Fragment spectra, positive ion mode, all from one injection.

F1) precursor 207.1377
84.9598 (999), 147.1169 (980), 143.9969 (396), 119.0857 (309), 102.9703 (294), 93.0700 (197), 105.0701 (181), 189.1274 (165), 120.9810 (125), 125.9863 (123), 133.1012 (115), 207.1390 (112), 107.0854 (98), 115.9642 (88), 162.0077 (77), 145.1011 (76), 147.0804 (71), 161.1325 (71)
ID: The ion is C13H19O2+. Confidence 1.00. It comes off at 5.7 min.
Peak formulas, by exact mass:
93.0700 = C7H9+
105.0701 = C8H9+
107.0854 = C8H11+
119.0857 = C9H11+ (loss of C4H8O2)
133.1012 = C10H13+ (loss of C3H6O2)
145.1011 = C11H13+ (loss of C2H6O2)
147.0804 = C10H11O+ (loss of C3H8O)
147.1169 = C11H15+ (loss of C2H4O2)
161.1325 = C12H17+ (loss of CH2O2)
189.1274 = C13H17O+ (loss of H2O)
207.1390 = C13H19O2+ (precursor)

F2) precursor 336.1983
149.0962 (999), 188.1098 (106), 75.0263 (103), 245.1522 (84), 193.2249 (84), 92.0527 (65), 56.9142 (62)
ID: Likely formula C19H29NO2S ([M+H]+, ion C19H30NO2S+). Confidence 0.84. It comes off at 6.0 min.
Peak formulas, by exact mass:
75.0263 = C3H7S+
92.0527 = C3H10NS+
149.0962 = C10H13O+
188.1098 = C9H18NOS+

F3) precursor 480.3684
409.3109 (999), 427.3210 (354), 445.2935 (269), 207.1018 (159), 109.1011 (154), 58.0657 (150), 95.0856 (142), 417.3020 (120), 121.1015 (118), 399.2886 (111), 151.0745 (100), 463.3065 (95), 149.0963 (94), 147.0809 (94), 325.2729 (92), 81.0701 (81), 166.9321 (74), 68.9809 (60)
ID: Likely formula C28H46O5 ([M+NH4]+, ion C28H50NO5+). Confidence 0.72. It comes off at 6.1 min.
Peak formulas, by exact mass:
81.0701 = C6H9+
95.0856 = C7H11+
109.1011 = C8H13+
121.1015 = C9H13+
147.0809 = C10H11O+
149.0963 = C10H13O+
151.0745 = C9H11O2+
207.1018 = C12H15O3+
325.2729 = C20H37O3+
399.2886 = C26H39O3+ (loss of C2H11NO2)
409.3109 = C28H41O2+ (loss of H9NO3)
427.3210 = C28H43O3+ (loss of 2 H2O + NH3)

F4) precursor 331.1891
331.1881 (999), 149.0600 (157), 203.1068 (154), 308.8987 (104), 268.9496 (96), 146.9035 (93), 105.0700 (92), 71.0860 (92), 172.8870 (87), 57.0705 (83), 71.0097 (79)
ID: Tentative composition C18H28NaO4+. This ion alone may not settle the call. Confidence 0.70. It comes off at 6.1 min.
Peak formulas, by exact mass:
57.0705 = C4H9+
71.0097 = CH4NaO2+
71.0860 = C5H11+
105.0700 = C8H9+
149.0600 = C9H9O2+
203.1068 = C13H15O2+
331.1881 = C18H28NaO4+ (precursor)

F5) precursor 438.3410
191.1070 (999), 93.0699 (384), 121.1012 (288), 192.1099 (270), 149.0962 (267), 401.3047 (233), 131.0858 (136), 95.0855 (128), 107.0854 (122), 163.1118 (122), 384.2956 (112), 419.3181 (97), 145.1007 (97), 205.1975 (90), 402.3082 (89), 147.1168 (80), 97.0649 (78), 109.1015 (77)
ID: Fragments with one fitting formula: 163.1118 C11H15O+, 149.0962 C10H13O+, 147.1168 C11H15+, 145.1007 C11H13+, 131.0858 C10H11+, 121.1012 C9H13+, 109.1015 C8H13+, 107.0854 C8H11+, 97.0649 C6H9O+, 95.0855 C7H11+, 93.0699 C7H9+. It comes off at 6.3 min.

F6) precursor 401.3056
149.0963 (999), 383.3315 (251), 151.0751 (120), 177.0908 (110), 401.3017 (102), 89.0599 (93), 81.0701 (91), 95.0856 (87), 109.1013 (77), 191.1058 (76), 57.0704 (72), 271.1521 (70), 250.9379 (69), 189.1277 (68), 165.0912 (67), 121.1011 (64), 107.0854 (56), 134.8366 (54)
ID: Tentative composition C26H41O3+. Confidence 0.70. It comes off at 6.4 min.
Possible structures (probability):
Maxacalcitol, C=C1C(=CC=C2CCCC3(C)C2CCC3C(C)OCCC(C)(C)O)CC(O)CC1O as [M+H-H2O]+ 0.09
CCOC(=O)C(=O)CC(C)C1CCC2C3CCC4=CCCCC4(C)C3CCC12C as [M+H]+ 0.05
COC(=O)C(=O)CC(C)C1CCC2C3CC=C4CC(C)CCC4(C)C3CCC12C as [M+H]+ 0.03
other 0.83
Peak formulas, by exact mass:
57.0704 = C4H9+
81.0701 = C6H9+
95.0856 = C7H11+
107.0854 = C8H11+
109.1013 = C8H13+
121.1011 = C9H13+
149.0963 = C10H13O+
151.0751 = C9H11O2+
165.0912 = C10H13O2+
177.0908 = C11H13O2+
189.1277 = C13H17O+
191.1058 = C12H15O2+
401.3017 = C26H41O3+ (precursor)

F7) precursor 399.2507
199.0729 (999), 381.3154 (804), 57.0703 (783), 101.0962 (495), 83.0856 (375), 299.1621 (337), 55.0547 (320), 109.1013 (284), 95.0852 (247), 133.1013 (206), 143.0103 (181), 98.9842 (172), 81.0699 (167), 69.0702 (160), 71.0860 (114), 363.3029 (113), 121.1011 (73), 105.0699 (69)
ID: [M+H]+ of C18H39O7P; best candidate, uncertain: Tri(butoxyethyl)phosphate, CCCCOCCOP(=O)(OCCOCCCC)OCCOCCCC. Confidence 0.66. It comes off at 6.4 min.
Possible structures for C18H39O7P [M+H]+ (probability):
Tri(butoxyethyl)phosphate, CCCCOCCOP(=O)(OCCOCCCC)OCCOCCCC 0.66
tris[2-(2-methylpropoxy)ethyl] phosphate, CC(C)COCCOP(=O)(OCCOCC(C)C)OCCOCC(C)C 0.03
tris(2-butan-2-yloxyethyl) phosphate, CCC(C)OCCOP(=O)(OCCOC(C)CC)OCCOC(C)CC 0.03
other 0.28
Peak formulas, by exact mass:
55.0547 = C4H7+
57.0703 = C4H9+
69.0702 = C5H9+
71.0860 = C5H11+
81.0699 = C6H9+
83.0856 = C6H11+
95.0852 = C7H11+
98.9842 = H4O4P+
101.0962 = C6H13O+
105.0699 = C8H9+
109.1013 = C8H13+
121.1011 = C9H13+
133.1013 = C10H13+
143.0103 = C2H8O5P+
199.0729 = C6H16O5P+
299.1621 = C12H28O6P+

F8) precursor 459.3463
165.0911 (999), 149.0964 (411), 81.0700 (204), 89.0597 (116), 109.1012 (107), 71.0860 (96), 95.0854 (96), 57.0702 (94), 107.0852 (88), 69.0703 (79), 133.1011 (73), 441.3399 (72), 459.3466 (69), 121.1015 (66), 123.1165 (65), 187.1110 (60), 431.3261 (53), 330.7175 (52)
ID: Likely formula C29H46O4 ([M+H]+, ion C29H47O4+). Confidence 0.90. It comes off at 6.7 min.
Possible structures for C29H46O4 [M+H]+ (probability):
Cc1c(C)c2c(c(C=O)c1O)CCC(C)(C(=O)CCC(C)CCCC(C)CCCC(C)C)O2 0.09
CC(=CCCC(C)=CCCC(C)=CCCC(C)(O)CCc1c(C)c(O)c(C)c(C)c1O)CO 0.06
CC(=CCCC(C)CCCC(C)CCCC1(C)CCc2c(C)c(O)c(C)c(C)c2O1)C(=O)O (in silico) 0.05
other 0.80
Peak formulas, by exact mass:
57.0702 = C4H9+
69.0703 = C5H9+
71.0860 = C5H11+
81.0700 = C6H9+
95.0854 = C7H11+
107.0852 = C8H11+
109.1012 = C8H13+
121.1015 = C9H13+
123.1165 = C9H15+
133.1011 = C10H13+
149.0964 = C10H13O+
165.0911 = C10H13O2+
187.1110 = C13H15O+
459.3466 = C29H47O4+ (precursor)

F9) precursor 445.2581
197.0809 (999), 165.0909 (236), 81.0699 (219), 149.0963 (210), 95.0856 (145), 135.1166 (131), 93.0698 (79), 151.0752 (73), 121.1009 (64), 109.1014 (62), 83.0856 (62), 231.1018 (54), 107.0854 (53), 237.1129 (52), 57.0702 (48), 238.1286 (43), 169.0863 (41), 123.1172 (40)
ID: Tentative composition C26H37O6+. Confidence 0.57. It comes off at 6.9 min.
Peak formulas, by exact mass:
57.0702 = C4H9+
81.0699 = C6H9+
83.0856 = C6H11+
93.0698 = C7H9+
95.0856 = C7H11+
107.0854 = C8H11+
109.1014 = C8H13+
121.1009 = C9H13+
123.1172 = C9H15+
135.1166 = C10H15+
149.0963 = C10H13O+
151.0752 = C9H11O2+
165.0909 = C10H13O2+
169.0863 = C9H13O3+
197.0809 = C10H13O4+
231.1018 = C14H15O3+
237.1129 = C13H17O4+

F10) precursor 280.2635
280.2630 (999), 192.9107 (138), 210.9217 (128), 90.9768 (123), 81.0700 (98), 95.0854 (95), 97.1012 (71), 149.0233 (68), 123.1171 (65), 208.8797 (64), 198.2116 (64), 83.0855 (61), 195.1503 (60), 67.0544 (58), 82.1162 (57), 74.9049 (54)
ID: Tentative composition C18H34NO+. It comes off at 7.2 min.

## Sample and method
Organism: Rattus norvegicus
MS platform: maXis
Study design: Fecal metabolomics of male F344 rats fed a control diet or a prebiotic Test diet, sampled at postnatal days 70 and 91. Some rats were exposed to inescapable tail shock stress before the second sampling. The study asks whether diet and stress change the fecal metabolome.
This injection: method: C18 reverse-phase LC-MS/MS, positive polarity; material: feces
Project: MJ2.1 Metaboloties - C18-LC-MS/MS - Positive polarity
Tags: MJ2.1 metabolites
Accession: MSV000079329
